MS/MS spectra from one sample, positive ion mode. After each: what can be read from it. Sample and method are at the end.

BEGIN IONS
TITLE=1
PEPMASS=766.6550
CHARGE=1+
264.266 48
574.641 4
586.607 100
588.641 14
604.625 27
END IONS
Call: Ion C46H88NO7+, likely [M+H-H2O]+ of C46H89NO8; structure open. This scan alone may not settle the call. Observed at 1417 s.

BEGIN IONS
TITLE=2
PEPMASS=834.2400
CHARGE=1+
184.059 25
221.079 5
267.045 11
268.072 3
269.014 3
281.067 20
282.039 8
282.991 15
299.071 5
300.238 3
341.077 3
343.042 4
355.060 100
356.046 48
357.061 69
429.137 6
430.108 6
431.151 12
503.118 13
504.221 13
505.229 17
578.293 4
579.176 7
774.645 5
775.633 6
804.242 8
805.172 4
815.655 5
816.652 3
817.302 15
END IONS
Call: Reads as siloxane background ion. This scan alone may not settle the call. Observed at 1423 s.

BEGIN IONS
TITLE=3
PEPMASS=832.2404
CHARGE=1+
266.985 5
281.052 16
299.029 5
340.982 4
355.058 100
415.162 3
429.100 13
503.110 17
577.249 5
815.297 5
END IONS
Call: Reads as siloxane background ion. This scan alone may not settle the call. Observed at 1423 s.

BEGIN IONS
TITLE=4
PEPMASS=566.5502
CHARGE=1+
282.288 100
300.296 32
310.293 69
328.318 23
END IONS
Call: Ion formula probably C36H72NO3+. This scan alone may not settle the call. Some main peaks are unassigned, so the spectrum may be mixed. Observed at 1413 s.

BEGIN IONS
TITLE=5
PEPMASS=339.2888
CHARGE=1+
93.070 5 C7H9+
95.085 19 C7H11+
97.065 3 C6H9O+
97.101 16 C7H13+
99.080 1 C6H11O+
107.085 6 C8H11+
109.101 14 C8H13+
111.080 3 C7H11O+
111.117 8 C8H15+
121.101 16 C9H13+
123.117 6 C9H15+
125.096 3 C8H13O+
125.132 1 C9H17+
135.117 15 C10H15+
137.133 3 C10H17+
139.112 4 C9H15O+
149.133 8 C11H17+
151.148 2 C11H19+
153.128 2 C10H17O+
163.148 5 C12H19+
165.164 2 C12H21+
167.143 1 C11H19O+
169.161 1
177.164 2 C13H21+
181.159 1
191.181 1
205.195 1 C15H25+
247.242 5 C18H31+
265.253 6 C18H33O+
339.289 100 C21H39O3+ (precursor)
END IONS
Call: Ion C21H39O3+, likely [M+H-H2O]+ of C21H40O4; structure open. Observed at 1412 s.

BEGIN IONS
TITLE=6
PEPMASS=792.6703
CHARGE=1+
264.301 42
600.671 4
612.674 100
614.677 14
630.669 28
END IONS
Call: The ion is C48H90NO7+. This scan alone may not settle the call. Observed at 1412 s.

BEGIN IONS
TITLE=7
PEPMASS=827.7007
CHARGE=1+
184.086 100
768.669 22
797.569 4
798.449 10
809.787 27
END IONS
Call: Tentatively the lipid SM 43:2;O2 (C48H95N2O6P, [M+H]+). This scan alone may not settle the call. Observed at 1421 s.

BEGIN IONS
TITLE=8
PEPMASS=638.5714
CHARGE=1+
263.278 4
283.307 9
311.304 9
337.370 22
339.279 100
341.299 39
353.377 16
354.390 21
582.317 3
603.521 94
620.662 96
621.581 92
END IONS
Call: Ion formula probably C39H76NO5+. This scan alone may not settle the call. Observed at 1414 s.

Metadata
MS platform: LTQ Velos ETD
Study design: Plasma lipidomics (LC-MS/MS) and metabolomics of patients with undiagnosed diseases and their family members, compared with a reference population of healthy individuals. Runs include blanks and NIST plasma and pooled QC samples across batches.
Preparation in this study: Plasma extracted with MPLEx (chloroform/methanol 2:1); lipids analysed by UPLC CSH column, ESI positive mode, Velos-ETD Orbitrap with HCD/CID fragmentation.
Run type: pooled QC
Method: LC-MS/MS lipidomics, positive mode
Project: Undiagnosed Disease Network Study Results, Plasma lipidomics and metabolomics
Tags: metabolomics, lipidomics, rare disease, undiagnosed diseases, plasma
